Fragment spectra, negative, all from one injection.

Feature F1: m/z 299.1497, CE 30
strong (>30%): 299.1503 [C15H23O6- (precursor)] 59.0139 [C2H3O2-] 87.0087 [C3H3O3-] 217.0035 52.9910 76.9655
ID: The ion is C15H23O6-. This scan alone may not settle the call. Confidence 0.94. The spectrum may be mixed. Retention 7.2 min.

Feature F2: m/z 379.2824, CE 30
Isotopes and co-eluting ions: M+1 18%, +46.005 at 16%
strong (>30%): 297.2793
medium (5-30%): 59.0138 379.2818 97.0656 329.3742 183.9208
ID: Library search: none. No confident formula. Retention 7.2 min.

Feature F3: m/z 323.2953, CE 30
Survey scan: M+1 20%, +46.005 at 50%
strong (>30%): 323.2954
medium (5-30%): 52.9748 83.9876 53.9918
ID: Tentative composition C21H39O2-. This ion alone may not settle the call. Retention 7.2 min.

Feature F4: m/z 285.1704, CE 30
strong (>30%): 59.0139 [C2H3O2-] 285.1712 [C15H25O5- (precursor)] 87.0090 [C3H3O3- (C12H22O2 lost)] 267.1971 74.0516 53.0282
medium (5-30%): 128.1117
ID: The ion is C15H25O5-. This scan alone may not settle the call. Confidence 0.92. The spectrum may be mixed. Retention 7.2 min.

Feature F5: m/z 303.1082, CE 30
strong (>30%): 59.0137 [C2H3O2-] 87.0087 [C3H3O3-]
medium (5-30%): 113.0604 [C6H9O2- (C7H10O6 lost)] 88.0906 103.9758
ID: Tentative composition C13H19O8-. Confidence 0.69. The spectrum may be mixed. Retention 7.2 min.

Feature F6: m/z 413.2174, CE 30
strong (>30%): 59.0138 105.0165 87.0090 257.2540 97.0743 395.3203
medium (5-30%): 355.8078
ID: Tentative composition C21H33O8-. This scan alone may not settle the call. Some main peaks are unassigned, so the spectrum may be mixed. The spectrum may be mixed. Retention 7.2 min.

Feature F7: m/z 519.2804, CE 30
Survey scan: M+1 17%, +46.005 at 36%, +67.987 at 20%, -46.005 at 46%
strong (>30%): 59.0139 [C2H3O2-] 183.0042 97.0662 [C6H9O-] 113.0615 [C6H9O2-] 285.9818 87.0086 [C3H3O3-] 89.8680
ID: Tentative composition C25H43O11-. This scan alone may not settle the call. Confidence 0.86. Retention 7.2 min.

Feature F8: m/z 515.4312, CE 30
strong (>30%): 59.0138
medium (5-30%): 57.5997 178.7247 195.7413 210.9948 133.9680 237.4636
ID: Tentative composition C30H59O6-. Some main peaks are unassigned, so the spectrum may be mixed. The spectrum may be mixed. Retention 7.2 min.

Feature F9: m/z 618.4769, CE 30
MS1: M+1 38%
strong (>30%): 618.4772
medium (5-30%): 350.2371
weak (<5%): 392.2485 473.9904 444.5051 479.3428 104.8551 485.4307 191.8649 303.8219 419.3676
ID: Tentative composition C34H68NO6S-. This scan alone may not settle the call. Retention 7.2 min.

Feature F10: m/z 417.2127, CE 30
strong (>30%): 59.0139 [C2H3O2-]
medium (5-30%): 87.0093 [C3H3O3-] 183.9872 217.1331 345.7148
ID: Tentative composition C20H33O9-. Confidence 0.75. The spectrum may be mixed. Retention 7.2 min.

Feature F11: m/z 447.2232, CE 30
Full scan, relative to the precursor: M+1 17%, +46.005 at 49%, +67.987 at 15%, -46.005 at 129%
strong (>30%): 59.0139 [C2H3O2-]
medium (5-30%): 189.6214 192.2629 218.9622
ID: Tentative composition C21H35O10-. This scan alone may not settle the call. Confidence 0.88. Retention 7.2 min.

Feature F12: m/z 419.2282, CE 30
strong (>30%): 59.0138 [C2H3O2-] 97.0661 [C6H9O-]
medium (5-30%): 185.1688 85.9652 131.8376 206.1987
ID: The ion is C20H35O9-. This scan alone may not settle the call. Confidence 0.95. The spectrum may be mixed. Retention 7.2 min.

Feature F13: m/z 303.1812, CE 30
strong (>30%): 59.0139 [C2H3O2-] 87.0087 [C3H3O3-]
medium (5-30%): 73.0294 [C3H5O2-] 300.0072 97.0659 [C6H9O-] 99.0446 [C5H7O2-] 202.0442
ID: Tentative composition C15H27O6-. Confidence 0.71. The spectrum may be mixed. Retention 7.2 min.

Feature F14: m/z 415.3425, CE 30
strong (>30%): 59.0138 [C2H3O2-]
medium (5-30%): 121.5344 87.0092 [C3H3O3-] 77.8180 50.1851
ID: Tentative composition C24H47O5-. This scan alone may not settle the call. Confidence 0.89. The spectrum may be mixed. Retention 7.2 min.

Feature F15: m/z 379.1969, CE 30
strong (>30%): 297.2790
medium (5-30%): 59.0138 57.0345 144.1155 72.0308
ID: Tentative composition C17H31O9-. This scan alone may not settle the call. Some main peaks are unassigned, so the spectrum may be mixed. The spectrum may be mixed. Retention 7.2 min.

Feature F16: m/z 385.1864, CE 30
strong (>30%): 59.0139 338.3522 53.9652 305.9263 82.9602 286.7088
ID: The ion is C19H29O8-. This scan alone may not settle the call. The spectrum may be mixed. Retention 7.2 min.

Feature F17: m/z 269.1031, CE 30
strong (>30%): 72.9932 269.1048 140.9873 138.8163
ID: The ion is C13H17O6-. This scan alone may not settle the call. The spectrum may be mixed. Retention 7.2 min.

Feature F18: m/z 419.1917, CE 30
strong (>30%): 59.0139 [C2H3O2-] 97.0661 [C6H9O-] 256.8818
medium (5-30%): 150.1048 [C10H14O-•] 220.2793 237.2306
ID: The ion is C19H31O10-. This scan alone may not settle the call. Confidence 0.96. The spectrum may be mixed. Retention 7.2 min.

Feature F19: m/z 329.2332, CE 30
strong (>30%): 59.0139 [C2H3O2-] 87.0091 [C3H3O3-] 143.0705 [C7H11O3- (C11H22O2 lost)]
medium (5-30%): 231.9873 111.1068 216.8615 124.0186 77.8936
ID: Tentative composition C18H33O5-. This scan alone may not settle the call. Confidence 0.89. The spectrum may be mixed. Retention 7.2 min.

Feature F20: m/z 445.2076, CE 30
strong (>30%): 59.0138 [C2H3O2-]
medium (5-30%): 59.5909 52.1221 219.1137 132.2491 253.1485
ID: Tentative composition C21H33O10-. This scan alone may not settle the call. Confidence 0.80. The spectrum may be mixed. Retention 7.2 min.

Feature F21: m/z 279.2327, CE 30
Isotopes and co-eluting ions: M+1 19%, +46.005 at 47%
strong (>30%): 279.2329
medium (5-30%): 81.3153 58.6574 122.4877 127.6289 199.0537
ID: The ion is C18H31O2-. Possibly formed in the source. Retention 7.2 min.

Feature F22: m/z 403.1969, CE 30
strong (>30%): 59.0139 [C2H3O2-]
medium (5-30%): 97.0659 [C6H9O-] 65.7071 99.3036 216.4359 300.2621
ID: The ion is C19H31O9-. This scan alone may not settle the call. Confidence 0.98. The spectrum may be mixed. Retention 7.2 min.

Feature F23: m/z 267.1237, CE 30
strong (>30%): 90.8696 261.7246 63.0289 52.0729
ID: Tentative composition C14H19O5-. This ion alone may not settle the call. The spectrum may be mixed. Retention 7.2 min.

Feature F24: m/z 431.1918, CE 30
strong (>30%): 59.0138 [C2H3O2-]
medium (5-30%): 63.6767 97.0664 [C6H9O-] 82.1505 149.4823 89.5516 180.5596
ID: The ion is C20H31O10-. Confidence 0.95. The spectrum may be mixed. Retention 7.2 min.

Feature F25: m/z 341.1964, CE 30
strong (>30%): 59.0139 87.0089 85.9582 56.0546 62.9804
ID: Tentative composition C18H29O6-. The spectrum may be mixed. Retention 7.2 min.

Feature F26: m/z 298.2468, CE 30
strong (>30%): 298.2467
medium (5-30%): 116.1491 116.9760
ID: Tentative composition C18H33O3-. The selected precursor is its M+1 isotope peak. The spectrum may be mixed. Retention 7.2 min.

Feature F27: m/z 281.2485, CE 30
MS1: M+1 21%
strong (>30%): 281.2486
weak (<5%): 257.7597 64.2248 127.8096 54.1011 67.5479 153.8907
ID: Tentative composition C18H33O2-. This ion alone may not settle the call. Retention 7.3 min.

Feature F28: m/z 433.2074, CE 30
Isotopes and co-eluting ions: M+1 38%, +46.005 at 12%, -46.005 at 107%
strong (>30%): 59.0139 [C2H3O2-] 87.0085 [C3H3O3-]
medium (5-30%): 75.3092 244.9769 138.2563
ID: The ion is C20H33O10-. This scan alone may not settle the call. Confidence 0.96. Retention 7.3 min.

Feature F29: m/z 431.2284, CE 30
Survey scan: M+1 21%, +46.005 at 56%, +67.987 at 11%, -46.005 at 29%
strong (>30%): 59.0139 [C2H3O2-] 87.0088 [C3H3O3-] 95.2372
medium (5-30%): 69.4181 275.2068
ID: The ion is C21H35O9-. This scan alone may not settle the call. Confidence 0.94. Retention 7.3 min.

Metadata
Species: Caenorhabditis elegans
MS platform: Thermo Orbitrap ID-X Tribrid
Time: day 1 adult
Medium: NGM plates with OP50, 51 mM NaCl
Method: negative mode lipidomics, C18
Genotype: wild type
Material: whole worms (day 1 adults)
Run details: sample source: C.Elegans tissue
Project: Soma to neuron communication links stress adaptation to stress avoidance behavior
